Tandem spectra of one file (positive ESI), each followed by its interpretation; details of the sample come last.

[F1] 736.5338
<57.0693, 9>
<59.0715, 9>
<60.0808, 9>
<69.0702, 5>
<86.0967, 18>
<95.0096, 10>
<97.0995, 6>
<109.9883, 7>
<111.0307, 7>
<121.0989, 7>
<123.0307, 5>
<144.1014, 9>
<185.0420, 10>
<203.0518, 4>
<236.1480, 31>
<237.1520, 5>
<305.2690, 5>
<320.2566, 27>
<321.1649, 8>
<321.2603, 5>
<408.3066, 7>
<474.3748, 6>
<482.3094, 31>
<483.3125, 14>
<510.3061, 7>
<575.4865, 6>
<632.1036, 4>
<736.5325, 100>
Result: Tentatively the lipid HexCer 34:2;O3 (C40H75NO9, [M+Na]+). A better scan would help confirm this. Estimated probability 0.54. Observed at 16.3 min.
Assigned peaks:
57.0693 = C4H9+
60.0808 = C3H10N+
69.0702 = C5H9+
86.0967 = C5H12N+
95.0096 = C3H4NaO2+
109.9883 = C4NO3+
111.0307 = C5H5NO2+•
123.0307 = C6H5NO2+•
144.1014 = C7H14NO2+
185.0420 = C6H10NaO5+
203.0518 = C6H12NaO6+
305.2690 = C17H37O4+
320.2566 = C18H35NNaO2+
482.3094 = C24H45NNaO7+
575.4865 = C33H67O7+
736.5325 = C40H75NNaO9+ precursor

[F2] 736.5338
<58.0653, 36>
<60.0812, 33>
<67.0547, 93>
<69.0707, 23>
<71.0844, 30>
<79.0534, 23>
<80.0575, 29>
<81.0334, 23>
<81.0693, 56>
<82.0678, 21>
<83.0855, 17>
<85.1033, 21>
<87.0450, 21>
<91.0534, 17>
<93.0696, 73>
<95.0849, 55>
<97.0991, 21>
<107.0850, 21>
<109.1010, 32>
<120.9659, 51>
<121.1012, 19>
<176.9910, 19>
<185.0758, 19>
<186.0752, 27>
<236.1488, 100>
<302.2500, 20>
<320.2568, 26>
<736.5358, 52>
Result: Tentatively the lipid HexCer 34:2;O3 (C40H75NO9, [M+Na]+). A better scan would help confirm this. Estimated probability 0.54. Observed at 16.4 min.
Assigned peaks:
58.0653 = C3H8N+
60.0812 = C3H10N+
67.0547 = C5H7+
69.0707 = C5H9+
79.0534 = C6H7+
81.0334 = C5H5O+
81.0693 = C6H9+
83.0855 = C6H11+
87.0450 = C4H7O2+
91.0534 = C7H7+
93.0696 = C7H9+
95.0849 = C7H11+
107.0850 = C8H11+
109.1010 = C8H13+
121.1012 = C9H13+
176.9910 = C4H3NO7+•
186.0752 = C8H12NO4+
236.1488 = C10H22NO5+
320.2568 = C18H35NNaO2+
736.5358 = C40H75NNaO9+ precursor

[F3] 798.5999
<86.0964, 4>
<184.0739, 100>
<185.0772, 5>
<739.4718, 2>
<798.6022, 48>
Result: Best ion formula, uncertain: C45H85NO8P+. Likely class: Glycerophospholipids. Estimated probability 0.89. Observed at 16.4 min.
Assigned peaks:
184.0739 = C5H15NO4P+
798.6022 = C45H85NO8P+ precursor

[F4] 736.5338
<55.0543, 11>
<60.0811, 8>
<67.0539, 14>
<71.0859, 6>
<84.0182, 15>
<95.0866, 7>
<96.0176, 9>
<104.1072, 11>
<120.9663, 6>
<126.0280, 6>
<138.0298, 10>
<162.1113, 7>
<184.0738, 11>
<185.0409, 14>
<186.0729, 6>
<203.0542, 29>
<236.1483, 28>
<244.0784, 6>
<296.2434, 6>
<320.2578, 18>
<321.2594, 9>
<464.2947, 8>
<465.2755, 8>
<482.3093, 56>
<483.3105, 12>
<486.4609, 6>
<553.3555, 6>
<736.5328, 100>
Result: Tentatively the lipid HexCer 34:2;O3 (C40H75NO9, [M+Na]+). Estimated probability 0.59. Observed at 16.3 min.
Assigned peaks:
55.0543 = C4H7+
60.0811 = C3H10N+
67.0539 = C5H7+
71.0859 = C5H11+
104.1072 = C5H14NO+
186.0729 = C6H13NNaO4+
203.0542 = C8H11O6+
236.1483 = C10H22NO5+
244.0784 = C8H15NNaO6+
320.2578 = C20H34NO2+
482.3093 = C24H45NNaO7+
736.5328 = C40H75NNaO9+ precursor

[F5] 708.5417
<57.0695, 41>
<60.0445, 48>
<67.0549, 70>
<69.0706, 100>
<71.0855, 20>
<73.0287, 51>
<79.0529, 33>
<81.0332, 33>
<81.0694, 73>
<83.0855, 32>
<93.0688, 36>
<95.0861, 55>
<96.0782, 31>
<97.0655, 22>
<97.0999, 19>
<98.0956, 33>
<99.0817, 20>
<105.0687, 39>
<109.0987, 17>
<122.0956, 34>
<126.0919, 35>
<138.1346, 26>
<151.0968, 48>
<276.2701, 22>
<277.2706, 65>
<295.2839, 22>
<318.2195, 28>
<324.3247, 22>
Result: Best ion formula, uncertain: C41H74NO8+. Estimated probability 0.63. Observed at 16.4 min.
Assigned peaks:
57.0695 = C4H9+
67.0549 = C5H7+
69.0706 = C5H9+
71.0855 = C5H11+
73.0287 = C3H5O2+
81.0332 = C5H5O+
81.0694 = C6H9+
83.0855 = C6H11+
95.0861 = C7H11+
97.0655 = C6H9O+
151.0968 = C6H15O4+
318.2195 = C20H30O3+•

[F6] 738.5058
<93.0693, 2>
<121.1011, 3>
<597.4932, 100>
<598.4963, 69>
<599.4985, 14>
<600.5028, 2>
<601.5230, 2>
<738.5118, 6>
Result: The ion is C41H73NO8P+. Observed at 16.5 min.

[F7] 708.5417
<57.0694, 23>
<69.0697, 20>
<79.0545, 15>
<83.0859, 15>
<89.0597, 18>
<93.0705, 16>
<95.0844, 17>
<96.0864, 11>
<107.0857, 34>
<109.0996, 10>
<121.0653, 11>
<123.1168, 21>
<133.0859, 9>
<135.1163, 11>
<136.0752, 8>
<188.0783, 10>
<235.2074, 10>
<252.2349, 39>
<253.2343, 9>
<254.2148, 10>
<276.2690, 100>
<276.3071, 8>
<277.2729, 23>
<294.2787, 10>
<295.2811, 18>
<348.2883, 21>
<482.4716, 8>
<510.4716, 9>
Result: Best ion formula, uncertain: C41H74NO8+. Estimated probability 0.90. Observed at 16.4 min.
Assigned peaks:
57.0694 = C4H9+
69.0697 = C5H9+
79.0545 = C6H7+
83.0859 = C6H11+
93.0705 = C7H9+
107.0857 = C8H11+
121.0653 = C8H9O+
123.1168 = C9H15+
135.1163 = C10H15+
276.2690 = C19H34N+
294.2787 = C19H36NO+
482.4716 = C34H60N+

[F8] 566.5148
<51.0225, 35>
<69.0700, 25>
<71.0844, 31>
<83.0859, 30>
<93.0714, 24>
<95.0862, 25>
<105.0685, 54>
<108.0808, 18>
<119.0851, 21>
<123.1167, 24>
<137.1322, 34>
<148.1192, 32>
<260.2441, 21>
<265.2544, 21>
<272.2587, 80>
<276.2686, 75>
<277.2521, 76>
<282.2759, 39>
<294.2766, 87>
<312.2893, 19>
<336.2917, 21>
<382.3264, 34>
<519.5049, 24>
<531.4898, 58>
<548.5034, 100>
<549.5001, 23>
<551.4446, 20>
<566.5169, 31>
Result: Probably Cer 35:2;O3, C35H67NO4, as [M+H]+. Estimated probability 0.73. Observed at 16.4 min.
Assigned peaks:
51.0225 = C4H3+
69.0700 = C5H9+
83.0859 = C6H11+
95.0862 = C7H11+
108.0808 = C7H10N+
119.0851 = C9H11+
123.1167 = C9H15+
137.1322 = C10H17+
272.2587 = C16H34NO2+
276.2686 = C19H34N+
277.2521 = C19H33O+
312.2893 = C19H38NO2+
548.5034 = C35H66NO3+ (H2O lost)
566.5169 = C35H68NO4+ precursor

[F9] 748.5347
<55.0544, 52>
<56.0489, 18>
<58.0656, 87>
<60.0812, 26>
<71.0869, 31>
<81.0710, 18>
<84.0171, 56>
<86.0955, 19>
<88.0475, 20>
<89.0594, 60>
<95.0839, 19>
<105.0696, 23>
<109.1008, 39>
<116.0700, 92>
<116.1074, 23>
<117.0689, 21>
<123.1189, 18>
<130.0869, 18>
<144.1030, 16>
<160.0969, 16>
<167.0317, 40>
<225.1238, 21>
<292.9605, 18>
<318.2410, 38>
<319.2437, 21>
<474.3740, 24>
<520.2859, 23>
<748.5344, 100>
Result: Tentatively the lipid HexCer 35:3;O3 (C41H75NO9, [M+Na]+). This ion alone may not settle the call. Estimated probability 0.61. Observed at 16.4 min.
Assigned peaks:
55.0544 = C4H7+
56.0489 = C3H6N+
58.0656 = C3H8N+
60.0812 = C3H10N+
86.0955 = C5H12N+
105.0696 = C8H9+
109.1008 = C8H13+
116.0700 = C5H10NO2+
116.1074 = C6H14NO+
117.0689 = C9H9+
130.0869 = C6H12NO2+
160.0969 = C7H14NO3+
167.0317 = C6H8NaO4+
318.2410 = C18H33NNaO2+
748.5344 = C41H75NNaO9+ precursor

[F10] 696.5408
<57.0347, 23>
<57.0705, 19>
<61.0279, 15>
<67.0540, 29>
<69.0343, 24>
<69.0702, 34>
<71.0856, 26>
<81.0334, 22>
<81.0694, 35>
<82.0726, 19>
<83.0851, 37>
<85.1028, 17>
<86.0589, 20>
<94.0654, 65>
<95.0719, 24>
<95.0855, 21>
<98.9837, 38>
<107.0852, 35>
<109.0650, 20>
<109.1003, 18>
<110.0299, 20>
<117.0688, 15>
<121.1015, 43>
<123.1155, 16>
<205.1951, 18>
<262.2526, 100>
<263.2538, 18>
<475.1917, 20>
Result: Best ion formula, uncertain: C40H74NO8+. Likely class: Sphingolipids. Estimated probability 0.75. Observed at 16.4 min.
Assigned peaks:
57.0705 = C4H9+
61.0279 = C2H5O2+
67.0540 = C5H7+
69.0343 = C4H5O+
69.0702 = C5H9+
71.0856 = C5H11+
81.0334 = C5H5O+
81.0694 = C6H9+
83.0851 = C6H11+
94.0654 = C6H8N+
95.0855 = C7H11+
107.0852 = C8H11+
109.0650 = C7H9O+
109.1003 = C8H13+
121.1015 = C9H13+
205.1951 = C15H25+
262.2526 = C18H32N+

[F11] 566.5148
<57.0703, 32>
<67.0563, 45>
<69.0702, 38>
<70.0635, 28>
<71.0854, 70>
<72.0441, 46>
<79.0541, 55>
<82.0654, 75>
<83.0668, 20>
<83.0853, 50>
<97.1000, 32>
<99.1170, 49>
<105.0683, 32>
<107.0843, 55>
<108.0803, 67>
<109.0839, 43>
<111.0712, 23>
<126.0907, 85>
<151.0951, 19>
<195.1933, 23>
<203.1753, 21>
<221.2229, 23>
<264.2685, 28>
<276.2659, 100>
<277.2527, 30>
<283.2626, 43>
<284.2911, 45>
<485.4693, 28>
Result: Best ion formula, uncertain: C35H68NO4+. A better scan would help confirm this. Estimated probability 0.89. Observed at 16.4 min.
Assigned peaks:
57.0703 = C4H9+
69.0702 = C5H9+
71.0854 = C5H11+
72.0441 = C3H6NO+
79.0541 = C6H7+
82.0654 = C5H8N+
83.0853 = C6H11+
99.1170 = C7H15+
108.0803 = C7H10N+
126.0907 = C7H12NO+
264.2685 = C18H34N+
277.2527 = C19H33O+
283.2626 = C18H35O2+

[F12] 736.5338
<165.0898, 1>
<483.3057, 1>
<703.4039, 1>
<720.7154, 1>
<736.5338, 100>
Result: Best ion formula, uncertain: C40H75NNaO9+. A better scan would help confirm this. Observed at 16.3 min.

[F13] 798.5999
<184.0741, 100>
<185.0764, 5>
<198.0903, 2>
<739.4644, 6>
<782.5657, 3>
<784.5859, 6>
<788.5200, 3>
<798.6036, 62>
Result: The ion is C45H85NO8P+. Likely class: Glycerophospholipids. A better scan would help confirm this. Estimated probability 0.93. Observed at 16.6 min.
Assigned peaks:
184.0741 = C5H15NO4P+
784.5859 = C44H83NO8P+ (CH2 lost)
798.6036 = C45H85NO8P+ precursor

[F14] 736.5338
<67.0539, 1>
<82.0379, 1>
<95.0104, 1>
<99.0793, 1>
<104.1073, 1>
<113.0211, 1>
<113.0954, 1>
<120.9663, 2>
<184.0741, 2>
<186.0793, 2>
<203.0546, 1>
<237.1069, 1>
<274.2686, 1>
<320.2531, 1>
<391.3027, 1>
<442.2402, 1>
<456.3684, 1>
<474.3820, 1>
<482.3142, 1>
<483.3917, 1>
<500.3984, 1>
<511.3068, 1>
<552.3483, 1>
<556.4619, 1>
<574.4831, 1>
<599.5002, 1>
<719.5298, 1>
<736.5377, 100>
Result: Fragments with one fitting formula: 104.1073 C5H14NO+, 67.0539 C5H7+. Possible markers: 104.1073 (choline). Observed at 16.3 min.

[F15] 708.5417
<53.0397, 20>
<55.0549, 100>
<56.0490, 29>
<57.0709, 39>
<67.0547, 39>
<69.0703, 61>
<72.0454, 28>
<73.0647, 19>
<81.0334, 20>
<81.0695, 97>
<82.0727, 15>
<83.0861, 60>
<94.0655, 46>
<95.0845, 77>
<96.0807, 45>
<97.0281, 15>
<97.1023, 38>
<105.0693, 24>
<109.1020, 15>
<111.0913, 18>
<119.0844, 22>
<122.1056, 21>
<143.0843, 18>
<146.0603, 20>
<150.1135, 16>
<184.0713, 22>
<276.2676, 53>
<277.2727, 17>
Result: Best ion formula, uncertain: C41H74NO8+. Estimated probability 0.77. Observed at 16.4 min.
Assigned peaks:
55.0549 = C4H7+
56.0490 = C3H6N+
67.0547 = C5H7+
69.0703 = C5H9+
73.0647 = C4H9O+
81.0334 = C5H5O+
81.0695 = C6H9+
83.0861 = C6H11+
94.0655 = C6H8N+
95.0845 = C7H11+
96.0807 = C6H10N+
97.0281 = C5H5O2+
105.0693 = C8H9+
109.1020 = C8H13+
146.0603 = C9H8NO+
276.2676 = C19H34N+

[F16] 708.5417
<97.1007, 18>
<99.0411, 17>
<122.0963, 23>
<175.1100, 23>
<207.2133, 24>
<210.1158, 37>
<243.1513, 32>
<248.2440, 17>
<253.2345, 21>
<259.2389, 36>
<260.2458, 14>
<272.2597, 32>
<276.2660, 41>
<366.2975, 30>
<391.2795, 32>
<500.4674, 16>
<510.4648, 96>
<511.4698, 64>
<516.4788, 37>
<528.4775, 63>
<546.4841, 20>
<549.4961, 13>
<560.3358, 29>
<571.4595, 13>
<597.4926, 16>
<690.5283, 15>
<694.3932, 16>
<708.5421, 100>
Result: Best ion formula, uncertain: C41H74NO8+. A better scan would help confirm this. Observed at 16.4 min.

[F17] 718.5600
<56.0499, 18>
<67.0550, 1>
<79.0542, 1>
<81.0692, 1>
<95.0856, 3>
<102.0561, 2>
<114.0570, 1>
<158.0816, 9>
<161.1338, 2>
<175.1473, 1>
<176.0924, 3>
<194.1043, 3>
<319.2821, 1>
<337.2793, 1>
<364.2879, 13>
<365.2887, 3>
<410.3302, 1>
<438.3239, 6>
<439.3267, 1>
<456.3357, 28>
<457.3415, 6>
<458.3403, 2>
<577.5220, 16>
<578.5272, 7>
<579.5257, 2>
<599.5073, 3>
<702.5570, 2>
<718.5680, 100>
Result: Fragments with one fitting formula: 158.0816 C7H12NO3+, 95.0856 C7H11+, 56.0499 C3H6N+. Observed at 16.5 min.

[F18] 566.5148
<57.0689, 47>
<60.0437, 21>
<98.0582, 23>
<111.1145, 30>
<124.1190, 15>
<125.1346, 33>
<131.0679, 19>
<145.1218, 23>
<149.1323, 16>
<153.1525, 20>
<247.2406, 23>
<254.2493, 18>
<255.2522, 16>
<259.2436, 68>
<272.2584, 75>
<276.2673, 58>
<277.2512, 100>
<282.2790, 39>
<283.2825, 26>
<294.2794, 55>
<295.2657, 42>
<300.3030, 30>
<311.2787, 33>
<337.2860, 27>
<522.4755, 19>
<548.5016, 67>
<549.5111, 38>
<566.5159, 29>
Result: The ion is C35H68NO4+. Observed at 16.4 min.

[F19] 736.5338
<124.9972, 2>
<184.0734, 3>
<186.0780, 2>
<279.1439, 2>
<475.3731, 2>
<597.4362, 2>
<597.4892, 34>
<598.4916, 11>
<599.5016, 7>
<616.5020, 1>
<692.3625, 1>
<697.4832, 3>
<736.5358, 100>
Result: Tentatively the lipid HexCer 34:2;O3 (C40H75NO9, [M+Na]+). A better scan would help confirm this. Estimated probability 0.54. Observed at 16.4 min.
Assigned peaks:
279.1439 = C12H23O7+
597.4362 = C34H61O8+
597.4892 = C39H65O4+
736.5358 = C40H75NNaO9+ precursor

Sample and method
Organism or sample type: Tolypocladium inflatum
Mass spectrometer: 6545 Q-TOF LC/MS
Preparation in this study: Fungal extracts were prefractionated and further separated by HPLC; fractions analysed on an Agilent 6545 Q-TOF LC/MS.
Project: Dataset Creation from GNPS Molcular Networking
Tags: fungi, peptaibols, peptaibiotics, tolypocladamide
